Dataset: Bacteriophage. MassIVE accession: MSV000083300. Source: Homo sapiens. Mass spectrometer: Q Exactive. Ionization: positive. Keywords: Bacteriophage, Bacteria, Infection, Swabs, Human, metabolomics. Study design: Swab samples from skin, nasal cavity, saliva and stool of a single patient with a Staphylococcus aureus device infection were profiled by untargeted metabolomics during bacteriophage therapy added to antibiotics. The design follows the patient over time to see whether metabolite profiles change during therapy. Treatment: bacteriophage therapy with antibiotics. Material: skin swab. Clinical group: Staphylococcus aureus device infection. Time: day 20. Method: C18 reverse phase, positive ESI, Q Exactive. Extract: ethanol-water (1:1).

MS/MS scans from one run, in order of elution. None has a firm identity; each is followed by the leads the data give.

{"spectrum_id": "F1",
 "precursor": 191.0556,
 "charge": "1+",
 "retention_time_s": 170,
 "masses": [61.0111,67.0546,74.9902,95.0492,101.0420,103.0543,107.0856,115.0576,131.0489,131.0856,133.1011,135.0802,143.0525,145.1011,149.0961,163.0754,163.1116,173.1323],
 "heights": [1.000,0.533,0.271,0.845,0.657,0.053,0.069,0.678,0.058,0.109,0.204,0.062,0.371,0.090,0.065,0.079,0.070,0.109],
 "assignment": ["C2H5S+","C5H7+","C2H3OS+","C6H7O+","C5H9S+","C8H7+","C8H11+","C6H11S+","","","","","C7H11OS+","","","","",""]}
Call: Likely formula C8H14OS2 ([M+H]+, ion C8H15OS2+).

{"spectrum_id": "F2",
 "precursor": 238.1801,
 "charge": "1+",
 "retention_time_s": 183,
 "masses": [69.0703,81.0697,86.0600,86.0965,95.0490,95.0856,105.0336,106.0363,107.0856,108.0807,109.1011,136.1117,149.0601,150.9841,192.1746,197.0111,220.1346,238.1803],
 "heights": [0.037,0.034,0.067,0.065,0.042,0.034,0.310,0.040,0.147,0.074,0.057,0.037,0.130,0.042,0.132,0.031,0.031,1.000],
 "assignment": ["C5H9+","C6H9+","C4H8NO+","C5H12N+","C6H7O+","C7H11+","C7H5O+","","C8H11+","C7H10N+","C8H13+","C9H14N+","","","C13H22N+","","","C14H24NO2+ (precursor)"]}
Call: Best ion formula, uncertain: C14H24NO2+.

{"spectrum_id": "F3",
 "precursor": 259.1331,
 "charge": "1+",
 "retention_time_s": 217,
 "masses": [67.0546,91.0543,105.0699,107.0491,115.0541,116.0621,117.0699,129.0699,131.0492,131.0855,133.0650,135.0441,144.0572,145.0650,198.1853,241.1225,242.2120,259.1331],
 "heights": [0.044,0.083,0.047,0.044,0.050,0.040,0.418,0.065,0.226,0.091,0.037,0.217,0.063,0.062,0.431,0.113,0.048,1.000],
 "assignment": ["C5H7+","C7H7+","C8H9+","C7H7O+","C9H7+","","C9H9+","C10H9+","C9H7O+","C10H11+","C9H9O+","C8H7O2+","C10H8O+•","C10H9O+","","C16H17O2+","","C16H19O3+ (precursor)"]}
Call: Composition C16H19O3+; not identified further.

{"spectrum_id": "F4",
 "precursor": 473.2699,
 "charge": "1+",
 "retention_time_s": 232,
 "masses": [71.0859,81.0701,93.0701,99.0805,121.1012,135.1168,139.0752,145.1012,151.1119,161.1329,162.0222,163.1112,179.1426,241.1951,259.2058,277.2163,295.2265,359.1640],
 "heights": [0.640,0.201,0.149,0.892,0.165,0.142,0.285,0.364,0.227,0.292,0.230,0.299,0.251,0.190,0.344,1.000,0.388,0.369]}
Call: Ranked ion formulas (unconfirmed): C31H37O4+, score 0.18. Low-mass fragments fit 161.1329 C12H17+, 151.1119 C10H15O+, 145.1012 C11H13+, 135.1168 C10H15+, 121.1012 C9H13+, 99.0805 C6H11O+, 93.0701 C7H9+, 81.0701 C6H9+, 71.0859 C5H11+.

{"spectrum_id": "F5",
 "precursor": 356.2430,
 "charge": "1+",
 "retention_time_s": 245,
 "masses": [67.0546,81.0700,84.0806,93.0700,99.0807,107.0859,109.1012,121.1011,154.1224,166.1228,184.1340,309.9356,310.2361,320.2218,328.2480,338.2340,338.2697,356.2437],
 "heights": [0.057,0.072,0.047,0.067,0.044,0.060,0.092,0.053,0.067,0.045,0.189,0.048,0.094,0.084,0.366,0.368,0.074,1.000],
 "assignment": ["C5H7+","C6H9+","C5H10N+","C7H9+","C6H11O+","C8H11+","C8H13+","C9H13+","C9H16NO+","C10H16NO+","C10H18NO2+","","","C19H30NO3+","C18H34NO4+","","","C19H34NO5+ (precursor)"]}
Call: Composition C19H34NO5+; not identified further.

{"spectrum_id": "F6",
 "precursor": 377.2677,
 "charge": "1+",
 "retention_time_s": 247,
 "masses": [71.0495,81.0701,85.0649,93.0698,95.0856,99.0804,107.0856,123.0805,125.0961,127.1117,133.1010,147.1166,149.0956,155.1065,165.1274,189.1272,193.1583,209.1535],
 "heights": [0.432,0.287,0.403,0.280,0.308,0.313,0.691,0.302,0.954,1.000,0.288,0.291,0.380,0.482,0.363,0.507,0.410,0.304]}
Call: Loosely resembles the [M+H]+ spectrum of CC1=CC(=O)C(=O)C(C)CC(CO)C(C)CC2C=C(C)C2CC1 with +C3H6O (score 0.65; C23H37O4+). Ranked ion formulas (unconfirmed): C23H37O4+, score 0.74. If C23H37O4+: fragments: 209.1535 C13H21O2+, 193.1583 C13H21O+, 189.1272 C13H17O+, 165.1274 C11H17O+, 155.1065 C9H15O2+, 149.0956 C10H13O+, 147.1166 C11H15+, 133.1010 C10H13+, 127.1117 C8H15O+, 125.0961 C8H13O+, 123.0805 C8H11O+, 107.0856 C8H11+, 99.0804 C6H11O+, 95.0856 C7H11+, 93.0698 C7H9+, 85.0649 C5H9O+, 81.0701 C6H9+, 71.0495 C4H7O+.

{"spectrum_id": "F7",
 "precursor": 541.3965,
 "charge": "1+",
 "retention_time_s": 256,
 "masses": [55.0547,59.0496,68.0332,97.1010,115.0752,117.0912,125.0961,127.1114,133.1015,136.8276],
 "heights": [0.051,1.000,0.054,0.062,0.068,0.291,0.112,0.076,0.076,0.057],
 "assignment": ["C4H7+","C3H7O+","","C7H13+","C6H11O2+","C6H13O2+","C8H13O+","C8H15O+","C10H13+",""]}
Call: Tentatively PPG (9), CC(O)COC(C)COC(C)COC(C)COC(C)COC(C)COC(C)COC(C)COC(C)CO (C27H56O10, [M+H]+).
Ranked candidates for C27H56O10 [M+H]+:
- PPG (9), CC(O)COC(C)COC(C)COC(C)COC(C)COC(C)COC(C)COC(C)COC(C)CO 0.59
- other 0.41

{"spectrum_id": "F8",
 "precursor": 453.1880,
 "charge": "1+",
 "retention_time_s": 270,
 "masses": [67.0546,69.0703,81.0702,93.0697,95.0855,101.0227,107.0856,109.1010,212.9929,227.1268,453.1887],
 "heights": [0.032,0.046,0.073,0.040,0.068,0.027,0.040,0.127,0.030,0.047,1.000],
 "assignment": ["C5H7+","C5H9+","C6H9+","C7H9+","C7H11+","C4H5O3+","C8H11+","C8H13+","","","C24H30NaO7+ (precursor)"]}
Call: Best ion formula, uncertain: C24H30NaO7+.
